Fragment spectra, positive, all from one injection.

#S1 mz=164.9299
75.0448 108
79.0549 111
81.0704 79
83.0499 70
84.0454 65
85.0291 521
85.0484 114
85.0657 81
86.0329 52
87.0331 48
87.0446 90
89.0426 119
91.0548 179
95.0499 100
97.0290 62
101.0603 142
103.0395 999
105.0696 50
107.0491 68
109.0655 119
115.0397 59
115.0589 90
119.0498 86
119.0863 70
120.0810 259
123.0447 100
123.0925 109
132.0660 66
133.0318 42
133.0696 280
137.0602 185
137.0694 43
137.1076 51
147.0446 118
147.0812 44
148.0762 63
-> Not annotated. Retention 0.6 min.

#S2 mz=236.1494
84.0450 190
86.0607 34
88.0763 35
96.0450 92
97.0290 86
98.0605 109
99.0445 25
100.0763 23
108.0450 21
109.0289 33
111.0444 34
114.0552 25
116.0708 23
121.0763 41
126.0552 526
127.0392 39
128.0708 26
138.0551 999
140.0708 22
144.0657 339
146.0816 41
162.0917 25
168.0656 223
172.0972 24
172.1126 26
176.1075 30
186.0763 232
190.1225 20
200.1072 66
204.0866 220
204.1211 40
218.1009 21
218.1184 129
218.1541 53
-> Not annotated. Retention 0.6 min.

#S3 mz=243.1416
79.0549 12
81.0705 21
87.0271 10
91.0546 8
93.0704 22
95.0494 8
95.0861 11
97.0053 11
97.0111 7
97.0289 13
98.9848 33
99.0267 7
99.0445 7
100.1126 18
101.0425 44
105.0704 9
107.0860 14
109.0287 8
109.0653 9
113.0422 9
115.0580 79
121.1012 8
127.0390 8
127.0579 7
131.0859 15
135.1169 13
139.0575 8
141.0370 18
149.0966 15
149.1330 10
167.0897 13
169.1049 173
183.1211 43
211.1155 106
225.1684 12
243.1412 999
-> Mass differences fit CH4O to 211.1155, C2H4O2 to 183.1211. Fragments with one fitting formula: 149.1330 C11H17+, 135.1169 C10H15+, 109.0653 C7H9O+, 107.0860 C8H11+, 97.0289 C5H5O2+, 95.0861 C7H11+, 93.0704 C7H9+, 81.0705 C6H9+, 79.0549 C6H7+. Retention 0.7 min.

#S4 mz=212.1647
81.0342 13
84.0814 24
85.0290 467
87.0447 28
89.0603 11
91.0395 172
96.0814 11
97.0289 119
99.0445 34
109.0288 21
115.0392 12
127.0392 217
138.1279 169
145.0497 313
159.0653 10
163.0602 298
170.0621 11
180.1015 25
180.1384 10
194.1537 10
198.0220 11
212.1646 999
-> Fragments with one fitting formula: 138.1279 C9H16N+, 99.0445 C5H7O2+, 97.0289 C5H5O2+, 87.0447 C4H7O2+, 85.0290 C4H5O2+, 84.0814 C5H10N+. Retention 0.7 min.

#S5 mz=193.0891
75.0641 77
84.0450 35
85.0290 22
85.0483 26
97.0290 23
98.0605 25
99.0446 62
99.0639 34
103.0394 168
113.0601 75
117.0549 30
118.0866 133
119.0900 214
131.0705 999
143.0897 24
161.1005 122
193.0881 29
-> C8H17O3S+; most likely C8H17O3S as [M]+. No structure assigned. Retention 0.8 min.
Structure candidates for C8H17O3S [M]+, most likely first: COC(=O)CC(O)CC[S+](C)C (in silico): 0.14 | something else: 0.86
Fragment ions: 99.0446 C5H7O2+ (loss of C3H10OS) | 103.0394 C4H7O3+ (loss of C4H10S) | 113.0601 C6H9O2+ (loss of C2H8OS) | 119.0900 C6H15S+ (loss of C2H2O3) | 131.0705 C6H11O3+ (loss of C2H6S) | 193.0881 C8H17O3S+ precursor

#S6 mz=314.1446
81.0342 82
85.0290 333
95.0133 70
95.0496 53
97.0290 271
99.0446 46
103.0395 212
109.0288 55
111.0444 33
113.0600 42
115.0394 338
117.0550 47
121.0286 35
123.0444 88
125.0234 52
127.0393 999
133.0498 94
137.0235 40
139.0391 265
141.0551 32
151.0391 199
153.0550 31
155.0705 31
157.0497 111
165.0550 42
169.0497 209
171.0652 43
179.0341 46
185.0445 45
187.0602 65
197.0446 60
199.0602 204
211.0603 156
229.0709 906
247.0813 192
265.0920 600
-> Tentatively COC(=O)C1(OC)CC(O)C(O)C(C(O)C(O)CO)O1 or a related isomer (C11H20O9, [M+NH4]+). Likely class: Organooxygen compounds. Retention 1.0 min.
Structure candidates for C11H20O9 [M+NH4]+, most likely first: COC(=O)C1(OC)CC(O)C(O)C(C(O)C(O)CO)O1: 0.20 | something else: 0.80
Fragment ions: 81.0342 C5H5O+ | 85.0290 C4H5O2+ | 95.0133 C5H3O2+ | 95.0496 C6H7O+ | 97.0290 C5H5O2+ | 99.0446 C5H7O2+ | 103.0395 C4H7O3+ | 109.0288 C6H5O2+ | 113.0600 C6H9O2+ | 115.0394 C5H7O3+ | 117.0550 C5H9O3+ | 123.0444 C7H7O2+ | 125.0234 C6H5O3+ | 127.0393 C6H7O3+ | 133.0498 C5H9O4+ | 139.0391 C7H7O3+ | 151.0391 C8H7O3+ | 157.0497 C7H9O4+ | 165.0550 C9H9O3+ | 169.0497 C8H9O4+ | 171.0652 C8H11O4+ | 185.0445 C8H9O5+ | 187.0602 C8H11O5+ | 197.0446 C9H9O5+ | 199.0602 C9H11O5+ | 211.0603 C10H11O5+ | 229.0709 C10H13O6+ (loss of CH11NO3) | 247.0813 C10H15O7+ (loss of CH9NO2) | 265.0920 C10H17O8+ (loss of CH7NO)

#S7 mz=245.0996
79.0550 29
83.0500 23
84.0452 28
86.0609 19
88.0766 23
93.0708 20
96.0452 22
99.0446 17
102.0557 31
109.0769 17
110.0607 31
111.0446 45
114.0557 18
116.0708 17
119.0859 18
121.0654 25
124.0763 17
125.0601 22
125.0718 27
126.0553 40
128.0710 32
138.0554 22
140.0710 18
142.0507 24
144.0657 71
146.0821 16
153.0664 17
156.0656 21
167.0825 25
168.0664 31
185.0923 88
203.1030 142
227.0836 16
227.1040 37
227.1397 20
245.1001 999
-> Composition C9H18NaO6+; not identified further. Another ion of the same compound would help confirm this. Retention 1.2 min.

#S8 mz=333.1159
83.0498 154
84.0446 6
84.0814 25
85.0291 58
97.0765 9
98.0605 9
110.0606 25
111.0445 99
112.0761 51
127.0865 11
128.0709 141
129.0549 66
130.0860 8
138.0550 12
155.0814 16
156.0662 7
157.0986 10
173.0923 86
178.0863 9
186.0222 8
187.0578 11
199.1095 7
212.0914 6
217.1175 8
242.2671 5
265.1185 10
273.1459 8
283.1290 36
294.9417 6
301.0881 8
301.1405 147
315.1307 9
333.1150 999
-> Fragments with one fitting formula: 173.0923 C7H13N2O3+, 138.0550 C7H8NO2+, 129.0549 C6H9O3+, 128.0709 C6H10NO2+, 112.0761 C6H10NO+, 111.0445 C6H7O2+, 110.0606 C6H8NO+, 98.0605 C5H8NO+, 97.0765 C5H9N2+, 85.0291 C4H5O2+, 84.0814 C5H10N+, 83.0498 C5H7O+. Commonly read as 84.0814 (lysine or pipecolate immonium), though other structures fit. Retention 1.3 min.

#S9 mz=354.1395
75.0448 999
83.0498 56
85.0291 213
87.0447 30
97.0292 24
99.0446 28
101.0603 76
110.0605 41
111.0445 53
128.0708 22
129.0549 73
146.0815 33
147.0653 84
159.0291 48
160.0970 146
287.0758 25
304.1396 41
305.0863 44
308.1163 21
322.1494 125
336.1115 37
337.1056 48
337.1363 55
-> Tentatively COC1OC(C)C(O)C(O)C1OC1OC(C(=O)O)=CC(O)C1O or a related isomer (C13H20O10, [M+NH4]+). Retention 1.5 min.
Fragment ions: 75.0448 C3H7O2+ | 83.0498 C5H7O+ | 85.0291 C4H5O2+ | 101.0603 C5H9O2+ | 111.0445 C6H7O2+ | 129.0549 C6H9O3+ | 147.0653 C6H11O4+ | 159.0291 C6H7O5+ | 160.0970 C7H14NO3+

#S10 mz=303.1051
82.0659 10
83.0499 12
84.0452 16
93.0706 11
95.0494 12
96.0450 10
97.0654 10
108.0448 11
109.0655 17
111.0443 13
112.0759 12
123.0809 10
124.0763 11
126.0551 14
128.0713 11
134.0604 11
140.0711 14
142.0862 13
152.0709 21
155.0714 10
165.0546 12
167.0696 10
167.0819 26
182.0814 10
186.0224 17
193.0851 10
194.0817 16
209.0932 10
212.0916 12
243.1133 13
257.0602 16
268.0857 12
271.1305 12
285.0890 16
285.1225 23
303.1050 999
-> Tentative composition C11H20NaO8+. Another ion of the same compound would help confirm this. Retention 1.9 min.

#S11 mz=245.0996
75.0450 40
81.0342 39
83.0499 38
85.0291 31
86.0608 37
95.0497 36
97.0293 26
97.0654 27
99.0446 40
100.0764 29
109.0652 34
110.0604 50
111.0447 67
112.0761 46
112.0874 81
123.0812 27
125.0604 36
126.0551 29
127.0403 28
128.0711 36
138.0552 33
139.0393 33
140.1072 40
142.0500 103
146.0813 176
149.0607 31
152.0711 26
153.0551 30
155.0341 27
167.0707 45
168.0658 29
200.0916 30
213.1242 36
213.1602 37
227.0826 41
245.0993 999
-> Fragments with one fitting formula: 168.0658 C8H10NO3+, 152.0711 C8H10NO2+, 140.1072 C8H14NO+, 138.0552 C7H8NO2+, 128.0711 C6H10NO2+, 126.0551 C6H8NO2+, 112.0874 C5H10N3+, 112.0761 C6H10NO+, 110.0604 C6H8NO+, 109.0652 C7H9O+, 95.0497 C6H7O+, 83.0499 C5H7O+, 81.0342 C5H5O+. Retention 2.0 min.

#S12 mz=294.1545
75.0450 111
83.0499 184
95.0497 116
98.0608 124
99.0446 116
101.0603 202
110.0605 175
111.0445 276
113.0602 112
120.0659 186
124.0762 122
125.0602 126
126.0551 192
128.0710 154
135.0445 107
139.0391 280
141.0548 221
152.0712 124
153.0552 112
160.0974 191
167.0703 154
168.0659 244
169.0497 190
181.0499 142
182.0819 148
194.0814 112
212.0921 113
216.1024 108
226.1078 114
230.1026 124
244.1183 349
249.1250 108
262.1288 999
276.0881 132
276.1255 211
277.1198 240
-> C12H24NO7+; most likely C12H23NO7 as [M+H]+. No structure assigned. Retention 2.2 min.
Fragment ions: 75.0450 C3H7O2+ | 83.0499 C5H7O+ | 95.0497 C6H7O+ | 98.0608 C5H8NO+ | 99.0446 C5H7O2+ | 101.0603 C5H9O2+ | 110.0605 C6H8NO+ | 111.0445 C6H7O2+ | 113.0602 C6H9O2+ | 120.0659 C4H10NO3+ | 124.0762 C7H10NO+ | 125.0602 C7H9O2+ | 126.0551 C6H8NO2+ | 128.0710 C6H10NO2+ | 135.0445 C8H7O2+ | 139.0391 C7H7O3+ | 141.0548 C7H9O3+ | 152.0712 C8H10NO2+ | 153.0552 C8H9O3+ | 160.0974 C7H14NO3+ | 167.0703 C9H11O3+ | 181.0499 C9H9O4+ | 182.0819 C9H12NO3+ | 194.0814 C10H12NO3+ | 212.0921 C10H14NO4+ (loss of C2H10O3) | 226.1078 C11H16NO4+ (loss of CH8O3) | 230.1026 C10H16NO5+ (loss of C2H8O2) | 244.1183 C11H18NO5+ (loss of CH6O2) | 262.1288 C11H20NO6+ (loss of CH4O)

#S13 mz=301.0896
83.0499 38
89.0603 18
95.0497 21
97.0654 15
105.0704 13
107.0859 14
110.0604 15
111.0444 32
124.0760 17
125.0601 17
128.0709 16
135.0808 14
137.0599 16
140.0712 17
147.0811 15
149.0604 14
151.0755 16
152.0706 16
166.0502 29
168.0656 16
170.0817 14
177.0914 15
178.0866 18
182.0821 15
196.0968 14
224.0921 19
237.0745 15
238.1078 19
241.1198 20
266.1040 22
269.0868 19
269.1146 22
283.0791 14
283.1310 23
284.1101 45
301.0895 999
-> Composition C11H18NaO8+; not identified further. Another ion of the same compound would help confirm this. Retention 2.3 min.

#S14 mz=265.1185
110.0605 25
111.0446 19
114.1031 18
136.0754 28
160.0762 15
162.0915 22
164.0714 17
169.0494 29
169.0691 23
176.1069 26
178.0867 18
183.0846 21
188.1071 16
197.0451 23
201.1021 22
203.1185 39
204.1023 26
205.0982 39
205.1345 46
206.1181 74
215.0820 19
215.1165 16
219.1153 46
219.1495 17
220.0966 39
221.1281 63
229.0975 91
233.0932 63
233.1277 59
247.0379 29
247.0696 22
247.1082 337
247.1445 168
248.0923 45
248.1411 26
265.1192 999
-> Tentative composition C13H17N2O4+. Retention 2.3 min.
Fragment ions: 110.0605 C6H8NO+ | 111.0446 C6H7O2+ | 136.0754 C8H10NO+ | 160.0762 C10H10NO+ | 162.0915 C10H12NO+ | 164.0714 C9H10NO2+ | 169.0494 C8H9O4+ (loss of C5H8N2) | 176.1069 C11H14NO+ (loss of C2H3NO3) | 178.0867 C10H12NO2+ (loss of C3H5NO2) | 188.1071 C12H14NO+ (loss of CH3NO3) | 201.1021 C12H13N2O+ (loss of CH2O2 + H2O) | 203.1185 C12H15N2O+ (loss of CH2O3) | 204.1023 C12H14NO2+ (loss of CH3NO2) | 205.0982 C11H13N2O2+ (loss of C2H4O2) | 206.1181 C12H16NO2+ (loss of CHNO2) | 215.0820 C12H11N2O2+ (loss of CH6O2) | 220.0966 C12H14NO3+ (loss of CH3NO) | 229.0975 C13H13N2O2+ (loss of 2 H2O) | 233.0932 C12H13N2O3+ (loss of CH4O) | 247.1082 C13H15N2O3+ (loss of H2O) | 248.0923 C13H14NO4+ (loss of NH3) | 265.1192 C13H17N2O4+ precursor

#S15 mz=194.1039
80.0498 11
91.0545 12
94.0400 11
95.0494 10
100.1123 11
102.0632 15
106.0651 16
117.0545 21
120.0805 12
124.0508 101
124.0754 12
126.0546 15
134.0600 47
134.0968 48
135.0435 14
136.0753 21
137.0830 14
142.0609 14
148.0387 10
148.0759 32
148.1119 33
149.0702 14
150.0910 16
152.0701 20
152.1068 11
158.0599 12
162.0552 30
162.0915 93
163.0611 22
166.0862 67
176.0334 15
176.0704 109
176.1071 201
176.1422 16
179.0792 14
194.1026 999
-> Mass differences fit CH5N to 163.0611. Fragments with one fitting formula: 163.0611 C6H11O5+, 137.0830 C6H9N4+, 134.0968 C9H12N+, 124.0508 C5H6N3O+, 117.0545 C5H9O3+, 100.1123 C6H14N+, 94.0400 C4H4N3+. Retention 2.4 min.

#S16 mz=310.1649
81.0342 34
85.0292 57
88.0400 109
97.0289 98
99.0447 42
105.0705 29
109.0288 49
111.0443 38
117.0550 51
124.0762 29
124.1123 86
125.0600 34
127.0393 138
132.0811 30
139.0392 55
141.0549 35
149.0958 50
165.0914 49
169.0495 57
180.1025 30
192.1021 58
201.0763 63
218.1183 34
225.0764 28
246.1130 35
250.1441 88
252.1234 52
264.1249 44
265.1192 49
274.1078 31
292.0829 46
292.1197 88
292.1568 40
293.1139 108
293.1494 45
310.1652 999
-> Tentative composition C16H24NO5+. Retention 2.4 min.
Fragment ions: 81.0342 C5H5O+ | 85.0292 C4H5O2+ | 88.0400 C3H6NO2+ | 97.0289 C5H5O2+ | 99.0447 C5H7O2+ | 105.0705 C8H9+ | 109.0288 C6H5O2+ | 111.0443 C6H7O2+ | 117.0550 C5H9O3+ | 124.0762 C7H10NO+ | 124.1123 C8H14N+ | 125.0600 C7H9O2+ | 127.0393 C6H7O3+ | 132.0811 C9H10N+ | 139.0392 C7H7O3+ | 141.0549 C7H9O3+ | 149.0958 C10H13O+ | 165.0914 C10H13O2+ | 169.0495 C8H9O4+ | 180.1025 C10H14NO2+ | 192.1021 C11H14NO2+ | 201.0763 C9H13O5+ | 218.1183 C13H16NO2+ (loss of C3H8O3) | 225.0764 C11H13O5+ (loss of C5H11N) | 246.1130 C14H16NO3+ (loss of C2H8O2) | 250.1441 C14H20NO3+ (loss of C2H4O2) | 252.1234 C13H18NO4+ (loss of C3H6O) | 264.1249 C14H18NO4+ (loss of C2H6O) | 310.1652 C16H24NO5+ precursor

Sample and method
Source given for the study: environmental samples
MS platform: Q Exactive
Preparation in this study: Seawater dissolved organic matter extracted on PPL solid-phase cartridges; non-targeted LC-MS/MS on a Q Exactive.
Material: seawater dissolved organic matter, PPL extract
Extract: PPL solid-phase extraction
Setting: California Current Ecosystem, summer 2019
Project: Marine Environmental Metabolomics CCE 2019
